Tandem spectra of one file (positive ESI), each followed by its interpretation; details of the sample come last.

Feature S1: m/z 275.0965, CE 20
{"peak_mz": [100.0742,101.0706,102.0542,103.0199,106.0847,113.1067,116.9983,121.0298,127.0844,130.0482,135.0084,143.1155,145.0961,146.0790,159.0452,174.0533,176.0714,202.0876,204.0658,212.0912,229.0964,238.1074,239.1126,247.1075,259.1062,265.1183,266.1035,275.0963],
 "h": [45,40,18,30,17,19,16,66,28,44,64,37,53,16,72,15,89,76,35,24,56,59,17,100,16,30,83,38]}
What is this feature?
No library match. No confident formula. By mass alone: 130.0482 C5H8NO3+, 102.0542 C4H8NO2+, 101.0706 C4H9N2O+. Eluted at 15.6 min.

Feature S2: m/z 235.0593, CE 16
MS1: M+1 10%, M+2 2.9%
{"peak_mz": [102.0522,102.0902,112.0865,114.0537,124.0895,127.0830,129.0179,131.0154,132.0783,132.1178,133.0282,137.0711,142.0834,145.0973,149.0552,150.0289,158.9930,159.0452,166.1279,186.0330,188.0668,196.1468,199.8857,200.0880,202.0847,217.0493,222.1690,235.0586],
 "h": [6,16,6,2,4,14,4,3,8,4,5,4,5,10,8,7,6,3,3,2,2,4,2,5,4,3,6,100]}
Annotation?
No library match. No confident formula. Precursor loses H2O to 217.0493. By mass alone: 129.0179 C5H5O4+, 114.0537 C5H8NO2+. Eluted at 16.1 min.

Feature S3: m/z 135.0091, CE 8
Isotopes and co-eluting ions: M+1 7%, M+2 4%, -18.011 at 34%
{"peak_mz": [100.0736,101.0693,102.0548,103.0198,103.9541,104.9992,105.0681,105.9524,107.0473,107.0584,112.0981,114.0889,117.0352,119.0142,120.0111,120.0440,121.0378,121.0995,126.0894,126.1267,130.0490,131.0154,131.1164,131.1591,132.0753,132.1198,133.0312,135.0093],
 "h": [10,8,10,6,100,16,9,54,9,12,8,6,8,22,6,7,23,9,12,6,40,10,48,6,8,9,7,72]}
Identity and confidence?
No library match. No confident formula. Precursor loses CH2O to 104.9992. Eluted at 16.5 min.

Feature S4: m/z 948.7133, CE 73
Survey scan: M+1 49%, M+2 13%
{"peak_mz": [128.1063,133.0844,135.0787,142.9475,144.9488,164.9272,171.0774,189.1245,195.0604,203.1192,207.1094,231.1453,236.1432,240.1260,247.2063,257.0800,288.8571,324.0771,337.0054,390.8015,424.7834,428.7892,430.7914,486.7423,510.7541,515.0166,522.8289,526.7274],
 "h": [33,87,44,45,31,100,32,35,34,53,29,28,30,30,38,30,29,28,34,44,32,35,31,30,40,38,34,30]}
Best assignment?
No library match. No confident formula. By mass alone: 128.1063 C7H14NO+. Eluted at 16.7 min.

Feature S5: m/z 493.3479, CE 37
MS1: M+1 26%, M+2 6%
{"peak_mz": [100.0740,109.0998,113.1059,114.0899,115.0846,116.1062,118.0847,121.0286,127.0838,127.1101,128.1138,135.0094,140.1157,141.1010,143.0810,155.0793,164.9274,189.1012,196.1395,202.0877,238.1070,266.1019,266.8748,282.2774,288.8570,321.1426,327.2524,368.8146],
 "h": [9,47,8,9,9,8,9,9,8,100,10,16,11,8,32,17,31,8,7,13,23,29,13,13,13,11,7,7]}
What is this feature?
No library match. No confident formula. By mass alone: 118.0847 C5H12NO2+, 116.1062 C6H14NO+, 109.0998 C8H13+. Eluted at 16.7 min.

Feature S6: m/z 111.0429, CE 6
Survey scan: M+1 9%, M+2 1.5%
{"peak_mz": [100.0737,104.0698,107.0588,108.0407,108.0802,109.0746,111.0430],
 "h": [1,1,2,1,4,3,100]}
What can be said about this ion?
Ion formula probably C6H7O2+. May be an in-source fragment. Eluted at 16.8 min.

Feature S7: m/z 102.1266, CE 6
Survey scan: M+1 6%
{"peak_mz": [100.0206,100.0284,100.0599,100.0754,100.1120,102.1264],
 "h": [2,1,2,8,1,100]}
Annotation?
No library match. No confident formula. By mass alone: 100.1120 C6H14N+. Eluted at 16.8 min.

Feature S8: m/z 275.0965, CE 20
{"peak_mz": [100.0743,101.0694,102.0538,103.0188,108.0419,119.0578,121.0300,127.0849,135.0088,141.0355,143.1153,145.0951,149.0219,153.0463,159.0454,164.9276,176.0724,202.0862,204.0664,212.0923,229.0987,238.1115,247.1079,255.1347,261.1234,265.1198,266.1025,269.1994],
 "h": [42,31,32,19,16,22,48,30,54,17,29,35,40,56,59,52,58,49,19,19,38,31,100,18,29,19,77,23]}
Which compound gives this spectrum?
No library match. No confident formula. By mass alone: 145.0951 C6H13N2O2+, 102.0538 C4H8NO2+, 101.0694 C4H9N2O+. Eluted at 16.8 min.

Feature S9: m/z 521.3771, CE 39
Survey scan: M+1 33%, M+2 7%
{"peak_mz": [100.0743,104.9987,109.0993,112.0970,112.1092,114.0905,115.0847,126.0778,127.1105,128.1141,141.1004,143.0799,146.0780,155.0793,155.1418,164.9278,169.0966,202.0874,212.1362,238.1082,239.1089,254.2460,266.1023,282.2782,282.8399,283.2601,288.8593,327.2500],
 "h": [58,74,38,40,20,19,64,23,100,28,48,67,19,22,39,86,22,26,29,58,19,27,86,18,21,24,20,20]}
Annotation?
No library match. No confident formula. By mass alone: 143.0799 C6H11N2O2+, 115.0847 C5H11N2O+, 109.0993 C8H13+. Eluted at 16.8 min.

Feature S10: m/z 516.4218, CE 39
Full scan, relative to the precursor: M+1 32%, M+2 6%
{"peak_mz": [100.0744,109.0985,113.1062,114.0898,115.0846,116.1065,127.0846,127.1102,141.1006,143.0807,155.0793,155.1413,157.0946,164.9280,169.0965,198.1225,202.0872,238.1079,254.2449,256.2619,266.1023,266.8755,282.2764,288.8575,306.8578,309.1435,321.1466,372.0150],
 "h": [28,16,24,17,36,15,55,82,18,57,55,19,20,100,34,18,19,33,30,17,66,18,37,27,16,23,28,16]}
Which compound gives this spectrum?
Ion formula probably C29H58NO6+. This spectrum alone may not be enough to confirm it. Much of the strong signal is not assigned to this ion. Eluted at 16.8 min.

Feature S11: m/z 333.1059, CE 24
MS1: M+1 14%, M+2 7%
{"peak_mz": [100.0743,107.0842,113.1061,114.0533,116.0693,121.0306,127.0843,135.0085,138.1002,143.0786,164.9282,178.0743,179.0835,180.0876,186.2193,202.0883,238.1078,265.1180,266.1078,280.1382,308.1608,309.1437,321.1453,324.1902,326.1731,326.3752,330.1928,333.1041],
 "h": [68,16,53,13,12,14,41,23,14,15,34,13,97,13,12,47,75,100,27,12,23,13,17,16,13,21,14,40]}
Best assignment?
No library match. No confident formula. By mass alone: 114.0533 C5H8NO2+, 113.1061 C6H13N2+, 107.0842 C8H11+. Eluted at 16.8 min.

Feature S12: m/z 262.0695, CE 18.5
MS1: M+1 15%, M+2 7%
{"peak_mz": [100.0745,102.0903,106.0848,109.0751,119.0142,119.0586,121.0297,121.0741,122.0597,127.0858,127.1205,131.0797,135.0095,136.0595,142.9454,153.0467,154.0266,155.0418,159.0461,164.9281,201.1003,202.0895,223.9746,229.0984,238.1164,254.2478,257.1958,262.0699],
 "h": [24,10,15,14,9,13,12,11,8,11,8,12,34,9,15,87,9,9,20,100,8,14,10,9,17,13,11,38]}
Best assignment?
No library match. No confident formula. By mass alone: 119.0586 C7H7N2+, 109.0751 C6H9N2+, 106.0848 C4H12NO2+. Eluted at 16.9 min.

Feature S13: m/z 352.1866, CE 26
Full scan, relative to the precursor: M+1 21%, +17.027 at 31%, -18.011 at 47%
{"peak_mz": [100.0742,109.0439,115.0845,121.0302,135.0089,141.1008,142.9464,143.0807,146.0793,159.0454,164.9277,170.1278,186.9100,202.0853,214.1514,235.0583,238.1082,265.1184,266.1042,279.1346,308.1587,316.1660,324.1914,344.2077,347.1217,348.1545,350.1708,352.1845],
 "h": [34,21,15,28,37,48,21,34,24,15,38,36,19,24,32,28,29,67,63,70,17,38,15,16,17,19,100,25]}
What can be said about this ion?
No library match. No confident formula. Precursor loses CO to 324.1914, 2 H2O to 316.1660. By mass alone: 146.0793 C6H12NO3+. Eluted at 17.1 min.

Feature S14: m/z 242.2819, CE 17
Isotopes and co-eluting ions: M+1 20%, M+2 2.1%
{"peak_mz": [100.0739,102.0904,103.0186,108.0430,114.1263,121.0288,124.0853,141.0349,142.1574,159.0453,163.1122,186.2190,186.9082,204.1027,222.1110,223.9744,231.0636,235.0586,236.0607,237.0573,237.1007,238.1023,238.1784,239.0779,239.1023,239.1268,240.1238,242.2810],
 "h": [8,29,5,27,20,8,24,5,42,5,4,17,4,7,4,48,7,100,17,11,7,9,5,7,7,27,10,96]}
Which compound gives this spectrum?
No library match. No confident formula. Precursor loses C4H8 to 186.2190. By mass alone: 142.1574 C9H20N+, 114.1263 C7H16N+. Eluted at 17.1 min.

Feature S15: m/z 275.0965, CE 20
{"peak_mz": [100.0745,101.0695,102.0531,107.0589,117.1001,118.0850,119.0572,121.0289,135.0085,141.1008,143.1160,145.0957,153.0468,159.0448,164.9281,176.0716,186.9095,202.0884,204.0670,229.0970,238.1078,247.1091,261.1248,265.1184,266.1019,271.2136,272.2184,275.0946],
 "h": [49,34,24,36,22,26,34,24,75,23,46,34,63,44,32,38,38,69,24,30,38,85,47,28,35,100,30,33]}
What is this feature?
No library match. No confident formula. By mass alone: 145.0957 C6H13N2O2+, 107.0589 C6H7N2+, 101.0695 C4H9N2O+. Eluted at 17.3 min.

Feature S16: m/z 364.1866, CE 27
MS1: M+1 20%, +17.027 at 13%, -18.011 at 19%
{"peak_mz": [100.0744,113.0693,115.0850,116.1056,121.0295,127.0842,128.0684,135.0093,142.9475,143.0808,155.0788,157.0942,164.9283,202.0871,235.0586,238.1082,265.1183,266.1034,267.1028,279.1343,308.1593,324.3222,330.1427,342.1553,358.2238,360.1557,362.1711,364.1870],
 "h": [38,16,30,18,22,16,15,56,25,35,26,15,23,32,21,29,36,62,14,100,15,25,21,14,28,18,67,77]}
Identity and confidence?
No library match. No confident formula. By mass alone: 115.0850 C5H11N2O+, 113.0693 C5H9N2O+. Eluted at 17.4 min.

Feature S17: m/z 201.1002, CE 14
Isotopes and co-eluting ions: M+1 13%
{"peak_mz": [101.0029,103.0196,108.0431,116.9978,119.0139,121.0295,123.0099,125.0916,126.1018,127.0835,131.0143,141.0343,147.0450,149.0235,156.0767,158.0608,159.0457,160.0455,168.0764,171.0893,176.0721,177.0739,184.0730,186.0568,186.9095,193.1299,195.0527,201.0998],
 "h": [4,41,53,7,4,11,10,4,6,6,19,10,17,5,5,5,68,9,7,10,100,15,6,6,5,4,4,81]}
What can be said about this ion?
Ion formula probably C12H13N2O+. This spectrum alone may not be enough to confirm it. Much of the strong signal is not assigned to this ion. Eluted at 17.4 min.

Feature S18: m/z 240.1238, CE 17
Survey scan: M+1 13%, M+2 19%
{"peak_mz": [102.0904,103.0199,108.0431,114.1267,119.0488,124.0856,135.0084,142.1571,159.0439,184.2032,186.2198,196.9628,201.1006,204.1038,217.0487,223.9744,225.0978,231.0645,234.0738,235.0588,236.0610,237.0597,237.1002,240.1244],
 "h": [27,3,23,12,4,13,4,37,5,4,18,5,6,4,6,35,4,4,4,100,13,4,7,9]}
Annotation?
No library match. No confident formula. By mass alone: 142.1571 C9H20N+, 124.0856 C6H10N3+, 114.1267 C7H16N+. Eluted at 17.4 min.

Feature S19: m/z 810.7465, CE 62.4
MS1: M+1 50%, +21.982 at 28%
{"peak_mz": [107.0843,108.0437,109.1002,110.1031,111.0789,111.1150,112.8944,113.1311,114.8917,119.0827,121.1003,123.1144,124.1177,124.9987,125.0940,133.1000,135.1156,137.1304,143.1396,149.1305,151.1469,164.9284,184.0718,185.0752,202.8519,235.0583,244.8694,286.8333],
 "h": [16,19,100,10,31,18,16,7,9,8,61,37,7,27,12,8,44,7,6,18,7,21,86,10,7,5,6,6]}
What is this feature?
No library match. No confident formula. By mass alone: 135.1156 C10H15+, 121.1003 C9H13+, 109.1002 C8H13+. Eluted at 17.7 min.

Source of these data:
Source: Homo sapiens
Mass spectrometer: Agilent 6550 QTOF
Material: follicular fluid
Clinical group: unexplained infertility
Method: HILIC positive mode
Sample: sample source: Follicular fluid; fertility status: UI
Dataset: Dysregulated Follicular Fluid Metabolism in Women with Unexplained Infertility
